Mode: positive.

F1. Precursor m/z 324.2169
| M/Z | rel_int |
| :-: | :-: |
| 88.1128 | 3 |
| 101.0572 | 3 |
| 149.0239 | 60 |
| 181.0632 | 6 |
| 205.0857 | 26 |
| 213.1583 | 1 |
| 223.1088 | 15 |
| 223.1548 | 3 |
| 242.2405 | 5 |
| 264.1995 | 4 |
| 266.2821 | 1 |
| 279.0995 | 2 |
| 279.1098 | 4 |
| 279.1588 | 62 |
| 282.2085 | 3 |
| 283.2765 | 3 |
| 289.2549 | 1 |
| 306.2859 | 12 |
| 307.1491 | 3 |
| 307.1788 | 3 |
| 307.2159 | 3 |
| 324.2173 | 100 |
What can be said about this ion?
Precursor loses C2H7N to 279.1588. Ion formula C18H30NO4+; adduct and structure open. This scan alone may not settle the call. Observed at 174 s.

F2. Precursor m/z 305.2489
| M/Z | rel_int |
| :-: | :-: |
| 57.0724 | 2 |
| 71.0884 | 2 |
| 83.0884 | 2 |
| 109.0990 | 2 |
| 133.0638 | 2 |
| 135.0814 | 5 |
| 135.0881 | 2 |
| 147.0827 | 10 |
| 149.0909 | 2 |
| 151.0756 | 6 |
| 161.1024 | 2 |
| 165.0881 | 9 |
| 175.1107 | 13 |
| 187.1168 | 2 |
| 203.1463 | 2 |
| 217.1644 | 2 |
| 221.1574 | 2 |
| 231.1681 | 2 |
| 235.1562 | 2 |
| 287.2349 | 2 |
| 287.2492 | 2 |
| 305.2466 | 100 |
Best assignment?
Ion formula probably C20H33O2+. This scan alone may not settle the call. Observed at 174 s.

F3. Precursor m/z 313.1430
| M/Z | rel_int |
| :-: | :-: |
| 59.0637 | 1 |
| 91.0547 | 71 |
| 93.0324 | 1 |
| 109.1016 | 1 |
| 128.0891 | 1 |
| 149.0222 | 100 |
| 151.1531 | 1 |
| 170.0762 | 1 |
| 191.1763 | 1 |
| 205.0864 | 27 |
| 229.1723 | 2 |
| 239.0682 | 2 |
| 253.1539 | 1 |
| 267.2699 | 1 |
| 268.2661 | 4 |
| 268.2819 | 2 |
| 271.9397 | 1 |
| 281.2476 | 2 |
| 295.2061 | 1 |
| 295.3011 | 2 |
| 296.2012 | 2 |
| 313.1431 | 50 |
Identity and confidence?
Ion formula C19H21O4+; adduct and structure open. This scan alone may not settle the call. Observed at 169 s.

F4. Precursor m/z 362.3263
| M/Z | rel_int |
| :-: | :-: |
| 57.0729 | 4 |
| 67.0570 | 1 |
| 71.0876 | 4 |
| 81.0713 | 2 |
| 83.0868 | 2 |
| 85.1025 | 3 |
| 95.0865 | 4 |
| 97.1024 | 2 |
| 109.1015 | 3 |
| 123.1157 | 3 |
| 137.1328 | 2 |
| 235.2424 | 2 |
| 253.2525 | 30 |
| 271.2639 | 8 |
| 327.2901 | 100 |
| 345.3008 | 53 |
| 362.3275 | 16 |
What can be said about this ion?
Precursor loses NH3 to 345.3008, H2O + NH3 to 327.2901. Probably MG 17:0, C20H40O4, as [M+NH4]+. Observed at 190 s.

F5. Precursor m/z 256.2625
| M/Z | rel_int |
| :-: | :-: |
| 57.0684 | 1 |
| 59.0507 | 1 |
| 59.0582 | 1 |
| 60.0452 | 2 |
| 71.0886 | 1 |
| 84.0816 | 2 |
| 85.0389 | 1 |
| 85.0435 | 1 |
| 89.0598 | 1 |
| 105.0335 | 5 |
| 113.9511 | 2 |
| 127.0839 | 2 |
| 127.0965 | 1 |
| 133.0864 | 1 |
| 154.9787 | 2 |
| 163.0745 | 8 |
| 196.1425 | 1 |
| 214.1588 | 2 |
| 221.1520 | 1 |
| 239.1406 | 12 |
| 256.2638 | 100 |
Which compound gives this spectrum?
Fragments: 84.0816 C5H10N+, 60.0452 C2H6NO+. Ion formula probably C16H34NO+. Observed at 164 s.

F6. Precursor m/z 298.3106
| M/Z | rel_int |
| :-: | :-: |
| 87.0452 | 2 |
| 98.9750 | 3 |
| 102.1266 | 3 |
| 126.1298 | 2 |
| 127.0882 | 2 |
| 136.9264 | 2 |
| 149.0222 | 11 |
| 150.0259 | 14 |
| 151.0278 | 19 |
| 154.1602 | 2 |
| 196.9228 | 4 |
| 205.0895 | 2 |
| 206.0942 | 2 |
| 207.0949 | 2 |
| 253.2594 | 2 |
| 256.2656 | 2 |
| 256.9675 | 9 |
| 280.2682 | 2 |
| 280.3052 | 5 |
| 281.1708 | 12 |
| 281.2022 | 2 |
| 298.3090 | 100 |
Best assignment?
Ion formula probably C19H40NO+. This scan alone may not settle the call. Observed at 166 s.

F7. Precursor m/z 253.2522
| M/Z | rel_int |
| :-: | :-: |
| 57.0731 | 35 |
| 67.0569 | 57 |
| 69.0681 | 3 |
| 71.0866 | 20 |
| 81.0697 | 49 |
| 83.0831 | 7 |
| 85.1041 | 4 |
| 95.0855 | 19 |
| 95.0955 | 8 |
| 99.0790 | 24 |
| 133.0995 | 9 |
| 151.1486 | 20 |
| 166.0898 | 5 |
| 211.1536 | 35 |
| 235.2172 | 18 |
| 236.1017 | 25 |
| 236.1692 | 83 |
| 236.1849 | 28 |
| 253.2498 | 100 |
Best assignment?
Low-mass fragments fit 151.1486 C11H19+, 95.0855 C7H11+, 81.0697 C6H9+, 71.0866 C5H11+. Formula: undetermined. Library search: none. Observed at 192 s.

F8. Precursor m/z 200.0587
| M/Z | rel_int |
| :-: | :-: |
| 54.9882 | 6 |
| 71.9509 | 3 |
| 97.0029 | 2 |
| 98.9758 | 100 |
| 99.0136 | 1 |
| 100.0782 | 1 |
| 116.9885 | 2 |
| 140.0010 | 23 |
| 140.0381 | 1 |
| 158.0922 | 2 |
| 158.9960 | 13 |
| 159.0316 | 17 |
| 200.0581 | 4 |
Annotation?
Probably not a sample metabolite as such: calcium adduct ion, CaC7H14NO3+. Observed at 164 s.

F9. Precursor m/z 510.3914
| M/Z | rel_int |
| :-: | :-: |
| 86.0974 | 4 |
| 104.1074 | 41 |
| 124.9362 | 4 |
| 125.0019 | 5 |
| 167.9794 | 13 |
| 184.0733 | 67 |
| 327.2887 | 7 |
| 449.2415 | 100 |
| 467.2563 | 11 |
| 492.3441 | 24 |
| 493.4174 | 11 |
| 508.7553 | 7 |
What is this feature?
Ion formula C26H57NO6P+; adduct and structure open. Observed at 170 s.

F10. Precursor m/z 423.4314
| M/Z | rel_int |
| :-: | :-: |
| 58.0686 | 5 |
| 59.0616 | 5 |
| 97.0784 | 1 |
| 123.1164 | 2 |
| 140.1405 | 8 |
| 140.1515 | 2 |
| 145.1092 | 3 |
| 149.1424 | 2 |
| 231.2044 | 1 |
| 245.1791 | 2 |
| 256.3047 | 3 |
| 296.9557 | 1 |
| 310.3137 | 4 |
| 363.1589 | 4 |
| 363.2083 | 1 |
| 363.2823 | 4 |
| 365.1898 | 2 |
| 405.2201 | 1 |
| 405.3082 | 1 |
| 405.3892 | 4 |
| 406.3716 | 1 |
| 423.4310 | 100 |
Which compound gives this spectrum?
Ion formula probably C27H55N2O+. This scan alone may not settle the call. Observed at 172 s.

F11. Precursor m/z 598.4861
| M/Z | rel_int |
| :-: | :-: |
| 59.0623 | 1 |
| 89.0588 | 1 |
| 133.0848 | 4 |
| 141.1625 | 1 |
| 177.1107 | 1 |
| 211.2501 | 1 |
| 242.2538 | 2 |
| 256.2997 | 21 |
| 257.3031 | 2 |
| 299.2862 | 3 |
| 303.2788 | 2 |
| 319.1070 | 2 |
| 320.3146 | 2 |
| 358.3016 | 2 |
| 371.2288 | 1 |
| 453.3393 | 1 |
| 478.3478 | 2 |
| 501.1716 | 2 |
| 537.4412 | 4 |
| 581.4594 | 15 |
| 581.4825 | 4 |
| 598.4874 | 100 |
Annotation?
Precursor loses NH3 to 581.4594. Ion formula probably C31H68NO9+. This scan alone may not settle the call. Observed at 175 s.

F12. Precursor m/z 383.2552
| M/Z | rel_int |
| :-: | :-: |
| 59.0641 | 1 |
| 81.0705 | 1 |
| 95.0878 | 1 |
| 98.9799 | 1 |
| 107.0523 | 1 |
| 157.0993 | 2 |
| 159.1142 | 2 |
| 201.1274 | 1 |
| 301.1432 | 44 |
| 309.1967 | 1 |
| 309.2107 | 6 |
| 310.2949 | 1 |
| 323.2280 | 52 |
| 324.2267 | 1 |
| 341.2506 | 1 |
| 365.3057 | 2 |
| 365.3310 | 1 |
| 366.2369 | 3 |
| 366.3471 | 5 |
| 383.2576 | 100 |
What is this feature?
Ion formula C20H40KO4+; adduct and structure open. Another ion of the same compound would help confirm this. Observed at 190 s.

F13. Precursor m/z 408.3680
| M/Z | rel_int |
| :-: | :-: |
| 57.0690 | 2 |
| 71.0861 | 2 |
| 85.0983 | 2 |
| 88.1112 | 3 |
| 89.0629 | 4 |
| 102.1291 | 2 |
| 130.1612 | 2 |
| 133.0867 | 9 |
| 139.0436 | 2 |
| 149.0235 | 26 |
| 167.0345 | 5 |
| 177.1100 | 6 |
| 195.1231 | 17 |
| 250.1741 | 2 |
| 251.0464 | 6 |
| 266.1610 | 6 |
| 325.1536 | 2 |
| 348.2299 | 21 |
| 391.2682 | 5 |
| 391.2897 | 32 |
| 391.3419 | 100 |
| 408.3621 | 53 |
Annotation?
Precursor loses NH3 to 391.3419. Low-mass fragments fit 133.0867 C6H13O3+. Formula: undetermined. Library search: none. Observed at 162 s.

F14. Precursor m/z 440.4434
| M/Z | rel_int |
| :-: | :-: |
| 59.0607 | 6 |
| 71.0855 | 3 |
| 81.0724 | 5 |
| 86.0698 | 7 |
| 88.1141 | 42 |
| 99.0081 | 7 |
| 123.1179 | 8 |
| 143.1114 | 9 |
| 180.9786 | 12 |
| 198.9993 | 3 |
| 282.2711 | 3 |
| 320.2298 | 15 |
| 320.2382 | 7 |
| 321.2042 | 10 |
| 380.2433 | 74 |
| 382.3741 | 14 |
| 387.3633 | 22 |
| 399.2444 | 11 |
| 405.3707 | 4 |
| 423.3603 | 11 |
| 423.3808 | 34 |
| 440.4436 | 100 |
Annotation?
Ion formula probably C28H58NO2+. This scan alone may not settle the call. Observed at 162 s.

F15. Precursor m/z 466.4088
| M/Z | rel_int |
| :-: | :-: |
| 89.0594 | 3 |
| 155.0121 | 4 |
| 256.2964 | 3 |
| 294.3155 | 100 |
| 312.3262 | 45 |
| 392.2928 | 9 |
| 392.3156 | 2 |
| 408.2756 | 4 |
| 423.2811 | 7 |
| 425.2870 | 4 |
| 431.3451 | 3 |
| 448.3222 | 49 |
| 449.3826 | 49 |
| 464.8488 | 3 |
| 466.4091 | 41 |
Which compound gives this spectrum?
Precursor loses NH3 to 449.3826. Ion formula probably C25H56NO6+. Observed at 185 s.

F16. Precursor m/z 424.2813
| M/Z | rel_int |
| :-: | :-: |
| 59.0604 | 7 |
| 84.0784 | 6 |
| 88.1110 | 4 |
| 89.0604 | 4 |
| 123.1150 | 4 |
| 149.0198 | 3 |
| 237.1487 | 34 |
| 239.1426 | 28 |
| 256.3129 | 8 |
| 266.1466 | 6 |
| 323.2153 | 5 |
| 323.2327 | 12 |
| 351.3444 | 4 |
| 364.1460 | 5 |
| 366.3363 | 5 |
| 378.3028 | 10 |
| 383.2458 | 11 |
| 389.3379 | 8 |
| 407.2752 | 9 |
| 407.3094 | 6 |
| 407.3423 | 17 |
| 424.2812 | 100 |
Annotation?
Low-mass fragments fit 89.0604 C4H9O2+, 59.0604 C2H7N2+. Formula: undetermined. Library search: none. Observed at 184 s.

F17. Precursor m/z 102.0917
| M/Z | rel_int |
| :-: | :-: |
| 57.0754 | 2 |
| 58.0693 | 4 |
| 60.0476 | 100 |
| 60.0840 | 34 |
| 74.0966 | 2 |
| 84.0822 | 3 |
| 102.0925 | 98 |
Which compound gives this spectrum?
Ion formula probably C5H12NO+. Observed at 161 s.

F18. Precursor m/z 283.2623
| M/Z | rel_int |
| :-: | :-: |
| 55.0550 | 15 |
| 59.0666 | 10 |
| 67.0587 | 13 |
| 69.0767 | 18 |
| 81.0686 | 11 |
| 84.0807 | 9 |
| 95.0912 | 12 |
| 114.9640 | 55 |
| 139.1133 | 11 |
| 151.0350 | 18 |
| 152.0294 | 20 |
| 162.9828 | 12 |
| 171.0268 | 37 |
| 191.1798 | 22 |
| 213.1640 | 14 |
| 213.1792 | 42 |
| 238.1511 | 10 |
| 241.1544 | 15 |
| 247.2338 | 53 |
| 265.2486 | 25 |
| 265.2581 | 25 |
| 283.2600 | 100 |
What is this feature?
Low-mass fragments fit 55.0550 C4H7+. Formula: undetermined. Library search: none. Observed at 184 s.

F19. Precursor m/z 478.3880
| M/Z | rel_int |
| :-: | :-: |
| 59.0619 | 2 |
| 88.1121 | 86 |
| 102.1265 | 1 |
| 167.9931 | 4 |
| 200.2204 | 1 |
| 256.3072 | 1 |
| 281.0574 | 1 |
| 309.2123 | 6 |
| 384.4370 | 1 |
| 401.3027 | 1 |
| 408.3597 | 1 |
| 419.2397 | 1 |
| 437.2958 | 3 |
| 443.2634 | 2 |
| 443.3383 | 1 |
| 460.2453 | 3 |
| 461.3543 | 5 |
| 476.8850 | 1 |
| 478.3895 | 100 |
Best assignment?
Ion formula C29H52NO4+; adduct and structure open. This scan alone may not settle the call. Observed at 185 s.

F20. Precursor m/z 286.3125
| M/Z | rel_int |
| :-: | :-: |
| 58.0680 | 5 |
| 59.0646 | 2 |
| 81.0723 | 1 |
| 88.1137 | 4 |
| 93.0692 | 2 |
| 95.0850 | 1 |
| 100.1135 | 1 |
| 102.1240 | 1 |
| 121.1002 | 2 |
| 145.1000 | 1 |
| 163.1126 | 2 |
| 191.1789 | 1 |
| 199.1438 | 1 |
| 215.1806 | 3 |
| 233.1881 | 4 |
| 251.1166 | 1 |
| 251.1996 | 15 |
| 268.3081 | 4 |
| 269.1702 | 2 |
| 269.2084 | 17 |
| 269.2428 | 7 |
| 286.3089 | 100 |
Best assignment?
Formula: undetermined. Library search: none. Observed at 187 s.

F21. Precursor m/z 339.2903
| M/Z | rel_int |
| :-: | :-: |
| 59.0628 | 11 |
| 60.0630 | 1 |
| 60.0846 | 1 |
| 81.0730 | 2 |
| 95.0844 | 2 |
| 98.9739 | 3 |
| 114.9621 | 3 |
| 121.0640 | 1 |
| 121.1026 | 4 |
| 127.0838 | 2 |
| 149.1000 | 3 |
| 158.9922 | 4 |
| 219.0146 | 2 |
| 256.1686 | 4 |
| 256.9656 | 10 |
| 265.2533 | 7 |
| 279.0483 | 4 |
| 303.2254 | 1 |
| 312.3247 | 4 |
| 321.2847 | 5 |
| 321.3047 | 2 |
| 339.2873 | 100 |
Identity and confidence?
Formula: undetermined. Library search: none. Observed at 167 s.

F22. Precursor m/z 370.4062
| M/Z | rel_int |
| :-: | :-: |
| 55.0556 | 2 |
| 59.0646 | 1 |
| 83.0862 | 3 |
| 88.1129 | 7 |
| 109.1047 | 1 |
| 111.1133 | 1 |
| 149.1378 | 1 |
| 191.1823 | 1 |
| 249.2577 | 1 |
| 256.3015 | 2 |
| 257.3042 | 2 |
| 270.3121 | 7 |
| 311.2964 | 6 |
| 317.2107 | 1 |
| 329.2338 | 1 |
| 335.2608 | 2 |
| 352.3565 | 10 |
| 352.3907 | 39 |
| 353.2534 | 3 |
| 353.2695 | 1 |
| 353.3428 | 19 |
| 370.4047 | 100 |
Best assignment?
Ion formula probably C24H52NO+. This scan alone may not settle the call. Observed at 181 s.

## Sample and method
Organism: Mus musculus
Study design: Male C57BL6 mice were fed control or high-fat diet, some given streptozotocin, and some switched back from high-fat to control chow (diet reversal). Plasma, sciatic nerve and dorsal root ganglia were collected at 16 or 24 weeks of age to study effects on neuropathy by lipidomics.
Sample: time: 24 weeks of age; strain: C57BL/6; treatment: control diet; material: dorsal root ganglia
Dataset: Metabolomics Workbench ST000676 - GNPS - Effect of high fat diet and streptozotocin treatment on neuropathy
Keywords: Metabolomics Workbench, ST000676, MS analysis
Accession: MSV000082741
